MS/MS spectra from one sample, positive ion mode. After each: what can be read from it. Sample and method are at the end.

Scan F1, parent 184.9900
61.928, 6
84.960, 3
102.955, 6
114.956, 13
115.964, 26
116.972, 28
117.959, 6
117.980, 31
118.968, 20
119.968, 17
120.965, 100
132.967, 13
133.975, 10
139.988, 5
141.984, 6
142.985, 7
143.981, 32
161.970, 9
Likely inorganic or metal-containing ion. Estimated probability 0.80. Retention 7.4 min.

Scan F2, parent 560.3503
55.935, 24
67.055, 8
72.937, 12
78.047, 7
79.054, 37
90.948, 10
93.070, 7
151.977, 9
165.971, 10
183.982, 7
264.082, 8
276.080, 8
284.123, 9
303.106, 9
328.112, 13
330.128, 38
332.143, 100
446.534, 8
Low-mass fragments fit 93.070 C7H9+, 79.054 C6H7+, 67.055 C5H7+. No confident formula. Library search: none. Retention 7.5 min.

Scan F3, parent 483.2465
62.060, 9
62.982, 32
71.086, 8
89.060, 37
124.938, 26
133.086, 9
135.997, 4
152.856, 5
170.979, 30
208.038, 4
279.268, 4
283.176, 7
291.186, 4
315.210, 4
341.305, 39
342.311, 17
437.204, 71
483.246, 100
Losses from the precursor: C2H6O to 437.204. Low-mass fragments fit 133.086 C6H13O3+, 89.060 C4H9O2+, 71.086 C5H11+, 62.060 C2H8NO+. Commonly read as 89.060 (polyethylene glycol unit), though other structures fit. No confident formula. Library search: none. Retention 7.5 min.

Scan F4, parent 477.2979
57.034, 7 "C3H5O+"
57.070, 20 "C4H9+"
67.054, 7 "C5H7+"
71.086, 27 "C5H11+"
81.070, 11 "C6H9+"
85.101, 20 "C6H13+"
95.086, 20 "C7H11+"
98.984, 29 "H4O4P+"
137.000, 91 "C3H6O4P+"
155.011, 100 "C3H8O5P+"
193.027, 9 "C6H10O5P+"
200.983, 29
211.036, 6 "C6H12O6P+"
218.995, 11
341.306, 49 "C21H41O3+ (C3H5O4P lost)"
358.100, 5
449.197, 6
477.297, 32 "precursor"
Best ion formula, uncertain: C24H46O7P+. This ion alone may not settle the call. Estimated probability 0.67. Retention 7.5 min.

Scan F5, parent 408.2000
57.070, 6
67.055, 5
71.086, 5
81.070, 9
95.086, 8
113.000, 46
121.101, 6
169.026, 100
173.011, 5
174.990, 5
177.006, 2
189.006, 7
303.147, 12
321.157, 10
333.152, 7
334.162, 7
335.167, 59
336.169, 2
Low-mass fragments fit 121.101 C9H13+, 95.086 C7H11+, 81.070 C6H9+, 71.086 C5H11+, 67.055 C5H7+, 57.070 C4H9+. No confident formula. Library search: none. Retention 7.5 min.

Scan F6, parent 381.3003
67.055, 63 "C5H7+"
79.054, 21 "C6H7+"
81.070, 92 "C6H9+"
93.070, 52 "C7H9+"
95.086, 100 "C7H11+"
105.070, 24 "C8H9+"
107.086, 46 "C8H11+"
109.101, 50 "C8H13+"
121.101, 44 "C9H13+"
131.086, 30 "C10H11+"
135.117, 32 "C10H15+"
145.101, 22 "C11H13+"
149.133, 20 "C11H17+"
163.148, 19 "C12H19+"
173.133, 23 "C13H17+"
271.242, 34 "C20H31+ (C3H10O4 lost)"
289.252, 90 "C20H33O+ (C3H8O3 lost)"
381.295, 25
Ion C23H41O4+, likely [M+H]+ of C23H40O4; structure open. Estimated probability 0.97. Retention 7.5 min.

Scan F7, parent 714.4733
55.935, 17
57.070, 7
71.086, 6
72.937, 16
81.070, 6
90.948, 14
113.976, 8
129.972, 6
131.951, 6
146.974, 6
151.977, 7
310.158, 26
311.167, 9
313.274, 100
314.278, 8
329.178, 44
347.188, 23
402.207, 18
Low-mass fragments fit 81.070 C6H9+, 71.086 C5H11+, 57.070 C4H9+. No confident formula. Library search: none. Retention 7.6 min.

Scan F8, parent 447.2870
57.034, 2
69.070, 1
71.086, 3
81.070, 2
83.086, 2
85.102, 1
90.977, 3
95.086, 5 "C7H11+"
97.102, 2
98.984, 28 "H4O4P+"
109.101, 1
134.982, 7
155.011, 86 "C3H8O5P+"
183.042, 100 "C5H12O5P+"
184.045, 3
247.239, 1
313.274, 5 "C19H37O3+ (C4H7O3P lost)"
353.264, 1
Best ion formula, uncertain: C23H44O6P+. This ion alone may not settle the call. Estimated probability 0.61. Retention 7.6 min.

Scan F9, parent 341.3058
51.043, 3
57.034, 5 "C3H5O+"
57.070, 38 "C4H9+"
69.070, 4 "C5H9+"
71.086, 30 "C5H11+"
80.878, 4
81.070, 17 "C6H9+"
83.086, 5 "C6H11+"
85.101, 21 "C6H13+"
89.088, 4
95.086, 18 "C7H11+"
97.102, 8 "C7H13+"
109.102, 5 "C8H13+"
341.306, 100 "precursor"
Probably MG 18:0, C21H42O4, as [M+H-H2O]+. Estimated probability 0.80. Retention 7.7 min.

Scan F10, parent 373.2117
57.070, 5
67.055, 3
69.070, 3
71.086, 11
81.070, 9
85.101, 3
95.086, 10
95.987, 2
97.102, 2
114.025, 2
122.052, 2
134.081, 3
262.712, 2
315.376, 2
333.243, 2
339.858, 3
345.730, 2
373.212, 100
Ranked ion formulas (unconfirmed): C21H29N2O4+ (62% of fragment height). Assuming C21H29N2O4+: main product ions: 134.081 C5H12NO3+, 97.102 C7H13+, 95.086 C7H11+, 85.101 C6H13+, 81.070 C6H9+, 71.086 C5H11+, 69.070 C5H9+, 67.055 C5H7+, 57.070 C4H9+. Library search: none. Retention 7.7 min.

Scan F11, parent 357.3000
57.070, 38 "C4H9+"
67.055, 38 "C5H7+"
69.070, 56 "C5H9+"
71.086, 27 "C5H11+"
81.070, 64 "C6H9+"
83.086, 58 "C6H11+"
93.070, 31 "C7H9+"
95.086, 74 "C7H11+"
97.065, 27 "C6H9O+"
97.101, 43 "C7H13+"
107.086, 37 "C8H11+"
109.101, 47 "C8H13+"
121.101, 100 "C9H13+"
135.117, 84 "C10H15+"
149.133, 42 "C11H17+"
247.242, 73 "C18H31+ (C3H10O4 lost)"
265.253, 60 "C18H33O+ (C3H8O3 lost)"
339.290, 38 "C21H39O3+ (H2O lost)"
Tentatively the lipid MG 18:1 (C21H40O4, [M+H]+). Estimated probability 0.51. Retention 7.8 min.

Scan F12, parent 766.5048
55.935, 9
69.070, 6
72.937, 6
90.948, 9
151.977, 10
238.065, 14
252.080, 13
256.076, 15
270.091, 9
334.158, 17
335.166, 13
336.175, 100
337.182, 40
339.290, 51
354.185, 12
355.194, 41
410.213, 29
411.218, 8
Low-mass fragments fit 69.070 C5H9+. No confident formula. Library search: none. Retention 7.8 min.

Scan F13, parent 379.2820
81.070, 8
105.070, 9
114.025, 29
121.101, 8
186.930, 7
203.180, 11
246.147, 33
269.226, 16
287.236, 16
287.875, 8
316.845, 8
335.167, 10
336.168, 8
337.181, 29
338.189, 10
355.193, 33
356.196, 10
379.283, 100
The ion is C21H40NaO4+. This ion alone may not settle the call. Much of the strong signal is not assigned to this ion. Retention 7.8 min.

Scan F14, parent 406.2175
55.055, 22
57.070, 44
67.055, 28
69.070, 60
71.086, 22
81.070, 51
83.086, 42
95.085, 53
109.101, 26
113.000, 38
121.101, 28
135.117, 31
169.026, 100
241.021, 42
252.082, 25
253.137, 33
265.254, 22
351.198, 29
Low-mass fragments fit 135.117 C10H15+, 121.101 C9H13+, 109.101 C8H13+, 95.085 C7H11+, 83.086 C6H11+, 81.070 C6H9+, 71.086 C5H11+, 69.070 C5H9+, 67.055 C5H7+, 57.070 C4H9+, 55.055 C4H7+. No confident formula. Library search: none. Retention 7.8 min.

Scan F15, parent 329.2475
67.055, 23 "C5H7+"
69.070, 9 "C5H9+"
81.070, 31 "C6H9+"
90.055, 33
95.085, 21 "C7H11+"
105.070, 18 "C8H9+"
109.101, 10 "C8H13+"
119.086, 20 "C9H11+"
121.102, 10 "C9H13+"
131.086, 11 "C10H11+ (C12H22O2 lost)"
133.101, 10 "C10H13+ (C12H20O2 lost)"
135.117, 13 "C10H15+ (C12H18O2 lost)"
145.102, 11 "C11H13+ (C11H20O2 lost)"
147.117, 10 "C11H15+ (C11H18O2 lost)"
161.132, 22 "C12H17+ (C10H16O2 lost)"
173.133, 13 "C13H17+ (C9H16O2 lost)"
175.148, 11 "C13H19+ (C9H14O2 lost)"
329.248, 100 "precursor"
The ion is C22H33O2+. Likely class: Fatty Acyls. Estimated probability 1.00. Retention 7.8 min.

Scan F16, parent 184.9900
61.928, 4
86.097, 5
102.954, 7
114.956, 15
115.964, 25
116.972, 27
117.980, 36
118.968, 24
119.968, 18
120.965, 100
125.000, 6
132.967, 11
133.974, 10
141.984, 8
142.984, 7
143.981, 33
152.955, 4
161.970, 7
Likely inorganic or metal-containing ion. Estimated probability 0.80. Retention 7.9 min.

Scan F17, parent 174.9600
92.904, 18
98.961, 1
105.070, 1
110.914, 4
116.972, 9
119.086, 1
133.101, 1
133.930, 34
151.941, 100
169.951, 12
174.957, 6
Likely inorganic or metal-containing ion. Estimated probability 0.80. Retention 8.0 min.

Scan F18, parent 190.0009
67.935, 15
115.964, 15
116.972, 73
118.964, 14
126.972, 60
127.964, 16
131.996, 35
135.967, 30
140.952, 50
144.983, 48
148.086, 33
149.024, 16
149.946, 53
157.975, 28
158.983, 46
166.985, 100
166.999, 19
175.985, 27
Likely inorganic or metal-containing ion. Estimated probability 0.80. Retention 8.0 min.

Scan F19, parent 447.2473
98.984, 31
112.012, 6
117.964, 6
134.982, 8 "CH5NaO4P+"
155.011, 62
177.958, 6
183.042, 100
398.798, 7
[M+Na]+ of C20H41O7P; a weak lead is CCCCCCCCCCCCCCCC(=O)OCC(O)COP(=O)(O)OC or something close to it. This scan alone may not settle the call. Estimated probability 0.54. Retention 8.1 min.
Ranked candidates for C20H41O7P [M+Na]+: CCCCCCCCCCCCCCCC(=O)OCC(O)COP(=O)(O)OC: 54%; none of these: 46%

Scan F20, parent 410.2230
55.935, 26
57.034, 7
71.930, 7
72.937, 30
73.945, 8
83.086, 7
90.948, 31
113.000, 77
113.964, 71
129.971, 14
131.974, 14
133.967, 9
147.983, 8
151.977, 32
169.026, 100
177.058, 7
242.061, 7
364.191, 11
Low-mass fragments fit 83.086 C6H11+, 57.034 C3H5O+. No confident formula. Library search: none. Retention 8.2 min.

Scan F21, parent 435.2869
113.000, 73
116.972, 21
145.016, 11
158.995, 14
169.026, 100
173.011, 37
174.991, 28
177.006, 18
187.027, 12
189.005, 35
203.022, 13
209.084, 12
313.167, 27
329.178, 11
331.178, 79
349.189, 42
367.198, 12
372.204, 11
The ion is C22H44O6P+. This scan alone may not settle the call. Much of the strong signal is not assigned to this ion. Retention 8.2 min.

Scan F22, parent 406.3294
73.006, 7
75.035, 7
92.958, 7
95.085, 8 "C7H11+"
113.000, 9
117.031, 7
126.055, 7 "C6H8NO2+"
169.026, 17
225.985, 8
240.829, 7
332.050, 8
360.323, 85 "C22H43NNaO+ (CH2O2 lost)"
406.330, 100 "precursor"
Best ion formula, uncertain: C23H45NNaO3+. Estimated probability 0.56. Retention 8.3 min.

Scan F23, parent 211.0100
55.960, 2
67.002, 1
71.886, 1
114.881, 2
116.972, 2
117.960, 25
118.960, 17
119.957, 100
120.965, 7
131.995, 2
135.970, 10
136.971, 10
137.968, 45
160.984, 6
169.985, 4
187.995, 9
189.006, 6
Likely inorganic or metal-containing ion. Estimated probability 0.80. Retention 8.3 min.

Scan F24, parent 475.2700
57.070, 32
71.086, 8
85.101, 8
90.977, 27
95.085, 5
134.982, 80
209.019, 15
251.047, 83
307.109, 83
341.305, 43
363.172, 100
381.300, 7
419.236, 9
Low-mass fragments fit 95.085 C7H11+, 85.101 C6H13+, 71.086 C5H11+, 57.070 C4H9+. No confident formula. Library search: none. Retention 8.3 min.

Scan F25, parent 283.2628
57.070, 47 "C4H9+"
69.070, 42 "C5H9+"
71.086, 45 "C5H11+"
81.070, 33 "C6H9+"
83.086, 35 "C6H11+"
85.101, 23 "C6H13+ (C12H22O2 lost)"
95.086, 20 "C7H11+ (C11H24O2 lost)"
97.101, 36 "C7H13+ (C11H22O2 lost)"
111.117, 23 "C8H15+ (C10H20O2 lost)"
121.101, 22 "C9H13+ (C9H22O2 lost)"
135.117, 20 "C10H15+ (C8H20O2 lost)"
149.133, 25 "C11H17+ (C7H18O2 lost)"
163.149, 21
208.883, 61
231.901, 100
236.879, 56
241.885, 37
259.896, 51
Best ion formula, uncertain: C18H35O2+. Estimated probability 0.76. Retention 8.4 min.

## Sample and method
Sample origin: Mus musculus
Mass spectrometer: Q Exactive
Study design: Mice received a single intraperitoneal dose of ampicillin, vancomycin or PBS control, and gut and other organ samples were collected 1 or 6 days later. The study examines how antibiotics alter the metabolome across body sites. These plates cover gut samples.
Sample metadata: method: reverse phase C18, positive ESI, Q Exactive; material: jejunum; extract: methanol-water (1:1)
Title: ABX 3D Mouse Plates 1-16
Keywords: 3DMouse
MassIVE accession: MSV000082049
